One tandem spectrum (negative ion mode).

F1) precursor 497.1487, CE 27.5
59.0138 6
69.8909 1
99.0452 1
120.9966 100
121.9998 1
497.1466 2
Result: Tentative formulas, best first: C23H29O10S- (86% of fragment height). Small ions: 59.0138 C2H3O2-.

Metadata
Study organism: Helianthus annuus
Mass spectrometer: Q Exactive
Data set: Reference metabolome of Helianthus annuus, several tissues, redundant spectra removed
